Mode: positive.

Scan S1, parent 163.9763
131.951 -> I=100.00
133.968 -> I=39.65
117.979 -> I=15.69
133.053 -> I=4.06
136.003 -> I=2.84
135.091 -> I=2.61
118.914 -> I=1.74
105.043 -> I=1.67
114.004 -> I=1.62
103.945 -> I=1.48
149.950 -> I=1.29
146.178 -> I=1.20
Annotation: Likely inorganic or metal-containing ion. (p = 0.80). Eluted at 927 s.

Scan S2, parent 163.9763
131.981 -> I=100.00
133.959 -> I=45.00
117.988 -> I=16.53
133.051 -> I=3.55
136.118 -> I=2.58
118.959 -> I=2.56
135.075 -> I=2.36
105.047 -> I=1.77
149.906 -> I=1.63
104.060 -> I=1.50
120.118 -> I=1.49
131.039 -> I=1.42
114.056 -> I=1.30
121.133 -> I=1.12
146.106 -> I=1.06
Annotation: Likely inorganic or metal-containing ion. This scan alone may not settle the call. (p = 0.77). Eluted at 928 s.

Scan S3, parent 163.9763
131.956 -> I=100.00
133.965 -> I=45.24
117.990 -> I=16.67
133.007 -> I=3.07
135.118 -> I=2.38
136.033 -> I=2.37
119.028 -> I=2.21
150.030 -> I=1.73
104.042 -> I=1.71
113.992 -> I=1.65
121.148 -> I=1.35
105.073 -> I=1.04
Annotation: Likely inorganic or metal-containing ion. This scan alone may not settle the call. (p = 0.78). Eluted at 929 s.

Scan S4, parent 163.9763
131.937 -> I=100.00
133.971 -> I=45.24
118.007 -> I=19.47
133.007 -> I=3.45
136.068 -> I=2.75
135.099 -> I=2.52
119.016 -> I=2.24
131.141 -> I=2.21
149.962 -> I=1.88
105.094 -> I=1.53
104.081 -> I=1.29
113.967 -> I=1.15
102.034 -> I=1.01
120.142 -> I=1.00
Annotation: Likely inorganic or metal-containing ion. This scan alone may not settle the call. (p = 0.78). Eluted at 930 s.

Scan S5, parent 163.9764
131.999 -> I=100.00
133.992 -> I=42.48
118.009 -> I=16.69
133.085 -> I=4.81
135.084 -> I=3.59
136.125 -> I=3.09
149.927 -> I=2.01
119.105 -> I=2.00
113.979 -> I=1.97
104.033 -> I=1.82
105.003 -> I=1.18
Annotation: Likely inorganic or metal-containing ion. This scan alone may not settle the call. (p = 0.72). Eluted at 931 s.

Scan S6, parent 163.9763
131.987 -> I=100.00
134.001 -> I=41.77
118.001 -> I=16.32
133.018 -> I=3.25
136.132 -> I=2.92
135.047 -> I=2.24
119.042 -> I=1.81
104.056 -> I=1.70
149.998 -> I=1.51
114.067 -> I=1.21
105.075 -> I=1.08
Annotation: Probably not a sample metabolite as such: nickel adduct ion, NiC7H6O+. This scan alone may not settle the call. (p = 0.70). Eluted at 932 s.

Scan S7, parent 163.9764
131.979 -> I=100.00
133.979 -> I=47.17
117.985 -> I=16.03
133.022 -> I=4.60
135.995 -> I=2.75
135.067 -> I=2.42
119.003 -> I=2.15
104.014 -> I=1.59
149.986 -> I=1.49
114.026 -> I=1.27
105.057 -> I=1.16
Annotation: Likely inorganic or metal-containing ion. This scan alone may not settle the call. (p = 0.66). Eluted at 933 s.

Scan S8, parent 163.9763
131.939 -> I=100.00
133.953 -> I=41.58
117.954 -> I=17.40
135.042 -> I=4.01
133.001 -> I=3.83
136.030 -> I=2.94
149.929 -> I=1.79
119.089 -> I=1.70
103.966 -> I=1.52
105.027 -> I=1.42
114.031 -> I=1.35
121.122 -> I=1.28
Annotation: Likely inorganic or metal-containing ion. This scan alone may not settle the call. (p = 0.74). Eluted at 934 s.

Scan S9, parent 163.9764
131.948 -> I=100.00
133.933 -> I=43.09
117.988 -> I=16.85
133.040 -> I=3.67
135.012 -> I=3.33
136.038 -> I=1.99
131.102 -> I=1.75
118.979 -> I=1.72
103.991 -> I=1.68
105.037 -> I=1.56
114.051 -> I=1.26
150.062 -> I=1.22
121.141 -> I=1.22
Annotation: Likely inorganic or metal-containing ion. This scan alone may not settle the call. (p = 0.70). Eluted at 935 s.

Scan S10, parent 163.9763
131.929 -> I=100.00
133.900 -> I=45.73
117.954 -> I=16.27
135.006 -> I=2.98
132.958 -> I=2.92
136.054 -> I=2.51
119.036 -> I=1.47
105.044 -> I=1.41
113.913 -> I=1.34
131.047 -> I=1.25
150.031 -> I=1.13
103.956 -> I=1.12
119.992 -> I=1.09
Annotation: Likely inorganic or metal-containing ion. (p = 0.80). Eluted at 936 s.

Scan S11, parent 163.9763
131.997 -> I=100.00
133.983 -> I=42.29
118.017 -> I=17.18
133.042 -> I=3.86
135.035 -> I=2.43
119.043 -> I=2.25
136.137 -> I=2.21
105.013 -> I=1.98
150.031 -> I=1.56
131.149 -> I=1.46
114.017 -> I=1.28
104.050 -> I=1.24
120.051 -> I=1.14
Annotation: Likely inorganic or metal-containing ion. This scan alone may not settle the call. (p = 0.78). Eluted at 937 s.

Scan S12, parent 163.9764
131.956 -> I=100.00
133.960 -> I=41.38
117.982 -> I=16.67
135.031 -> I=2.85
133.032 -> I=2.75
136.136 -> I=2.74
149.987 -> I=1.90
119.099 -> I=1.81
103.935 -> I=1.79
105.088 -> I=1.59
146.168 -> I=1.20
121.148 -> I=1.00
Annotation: Likely inorganic or metal-containing ion. This scan alone may not settle the call. (p = 0.64). Eluted at 938 s.

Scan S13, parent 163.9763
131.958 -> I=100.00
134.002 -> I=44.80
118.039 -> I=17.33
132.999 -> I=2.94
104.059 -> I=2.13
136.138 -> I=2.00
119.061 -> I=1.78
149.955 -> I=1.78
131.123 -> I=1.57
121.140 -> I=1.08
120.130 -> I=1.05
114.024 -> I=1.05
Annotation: Likely inorganic or metal-containing ion. This scan alone may not settle the call. (p = 0.74). Eluted at 939 s.

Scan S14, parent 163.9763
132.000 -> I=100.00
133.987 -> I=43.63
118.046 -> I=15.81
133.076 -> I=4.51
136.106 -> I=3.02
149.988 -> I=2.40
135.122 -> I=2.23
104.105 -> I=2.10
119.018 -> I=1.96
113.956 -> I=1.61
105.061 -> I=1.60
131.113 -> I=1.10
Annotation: Likely inorganic or metal-containing ion. This scan alone may not settle the call. (p = 0.75). Eluted at 940 s.

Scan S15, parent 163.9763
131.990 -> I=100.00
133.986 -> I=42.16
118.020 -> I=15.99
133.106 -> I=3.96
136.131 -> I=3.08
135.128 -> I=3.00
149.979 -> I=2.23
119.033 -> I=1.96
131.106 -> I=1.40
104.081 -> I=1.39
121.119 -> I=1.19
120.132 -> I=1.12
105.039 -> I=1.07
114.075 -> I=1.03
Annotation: Likely inorganic or metal-containing ion. This scan alone may not settle the call. (p = 0.74). Eluted at 941 s.

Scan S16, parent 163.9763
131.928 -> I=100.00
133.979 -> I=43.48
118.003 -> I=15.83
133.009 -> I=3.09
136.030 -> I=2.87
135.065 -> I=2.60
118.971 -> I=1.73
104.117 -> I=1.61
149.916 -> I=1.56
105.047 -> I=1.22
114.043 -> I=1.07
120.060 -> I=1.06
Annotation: Likely inorganic or metal-containing ion. This scan alone may not settle the call. (p = 0.76). Eluted at 942 s.

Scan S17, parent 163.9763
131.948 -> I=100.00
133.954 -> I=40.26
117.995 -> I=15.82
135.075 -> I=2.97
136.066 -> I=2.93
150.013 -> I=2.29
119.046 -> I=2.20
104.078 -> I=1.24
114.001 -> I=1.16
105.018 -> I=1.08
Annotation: Likely inorganic or metal-containing ion. This scan alone may not settle the call. (p = 0.75). Eluted at 943 s.

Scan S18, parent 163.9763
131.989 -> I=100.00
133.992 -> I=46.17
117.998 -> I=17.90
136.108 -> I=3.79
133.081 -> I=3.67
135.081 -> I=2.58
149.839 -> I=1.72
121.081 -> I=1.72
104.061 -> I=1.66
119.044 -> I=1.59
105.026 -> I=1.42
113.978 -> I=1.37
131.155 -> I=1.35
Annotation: Likely inorganic or metal-containing ion. This scan alone may not settle the call. (p = 0.78). Eluted at 944 s.

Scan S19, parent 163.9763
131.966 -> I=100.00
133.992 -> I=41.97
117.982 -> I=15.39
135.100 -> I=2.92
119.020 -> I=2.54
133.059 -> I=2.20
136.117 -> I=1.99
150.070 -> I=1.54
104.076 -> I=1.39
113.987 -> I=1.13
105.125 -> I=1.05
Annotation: Likely inorganic or metal-containing ion. This scan alone may not settle the call. (p = 0.78). Eluted at 945 s.

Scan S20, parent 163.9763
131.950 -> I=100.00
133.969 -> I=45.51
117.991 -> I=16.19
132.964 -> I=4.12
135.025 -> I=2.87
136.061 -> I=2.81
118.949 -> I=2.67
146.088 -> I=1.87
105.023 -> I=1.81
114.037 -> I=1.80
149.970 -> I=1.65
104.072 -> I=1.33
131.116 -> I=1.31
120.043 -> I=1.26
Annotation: Likely inorganic or metal-containing ion. This scan alone may not settle the call. (p = 0.77). Eluted at 946 s.

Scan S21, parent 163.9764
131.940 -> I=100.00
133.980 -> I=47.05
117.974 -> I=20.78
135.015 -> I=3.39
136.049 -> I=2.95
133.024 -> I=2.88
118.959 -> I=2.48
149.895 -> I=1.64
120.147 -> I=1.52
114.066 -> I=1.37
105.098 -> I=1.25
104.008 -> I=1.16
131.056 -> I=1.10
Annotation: Likely inorganic or metal-containing ion. This scan alone may not settle the call. (p = 0.73). Eluted at 947 s.

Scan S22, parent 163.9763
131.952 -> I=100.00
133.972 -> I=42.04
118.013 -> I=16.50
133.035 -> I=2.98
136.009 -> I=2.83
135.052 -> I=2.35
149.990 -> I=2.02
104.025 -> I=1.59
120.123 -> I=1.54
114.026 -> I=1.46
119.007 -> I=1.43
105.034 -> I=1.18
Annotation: Likely inorganic or metal-containing ion. This scan alone may not settle the call. (p = 0.73). Eluted at 948 s.

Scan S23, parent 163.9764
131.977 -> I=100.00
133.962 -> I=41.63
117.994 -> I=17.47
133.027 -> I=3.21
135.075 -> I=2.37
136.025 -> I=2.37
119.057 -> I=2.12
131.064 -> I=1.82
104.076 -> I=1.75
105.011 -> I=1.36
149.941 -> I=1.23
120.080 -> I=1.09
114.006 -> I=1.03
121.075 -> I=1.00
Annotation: Likely inorganic or metal-containing ion. This scan alone may not settle the call. (p = 0.71). Eluted at 949 s.

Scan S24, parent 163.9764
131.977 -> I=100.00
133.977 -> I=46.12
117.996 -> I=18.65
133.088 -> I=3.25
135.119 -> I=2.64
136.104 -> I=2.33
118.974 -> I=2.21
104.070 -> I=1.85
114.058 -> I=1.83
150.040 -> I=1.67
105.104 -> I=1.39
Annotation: Likely inorganic or metal-containing ion. This scan alone may not settle the call. (p = 0.69). Eluted at 950 s.

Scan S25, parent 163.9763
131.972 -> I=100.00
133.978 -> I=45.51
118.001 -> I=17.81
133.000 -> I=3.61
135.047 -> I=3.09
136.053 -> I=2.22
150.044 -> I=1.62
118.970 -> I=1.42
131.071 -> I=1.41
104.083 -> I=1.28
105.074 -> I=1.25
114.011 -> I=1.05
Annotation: Likely inorganic or metal-containing ion. This scan alone may not settle the call. (p = 0.74). Eluted at 951 s.

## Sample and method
Sample origin: Homo sapiens
Mass spectrometer: LTQ Orbitrap Velos (Thermo Scientific)
Study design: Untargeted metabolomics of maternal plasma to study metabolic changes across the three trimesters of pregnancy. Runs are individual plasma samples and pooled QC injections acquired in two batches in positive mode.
Material: maternal plasma
Title: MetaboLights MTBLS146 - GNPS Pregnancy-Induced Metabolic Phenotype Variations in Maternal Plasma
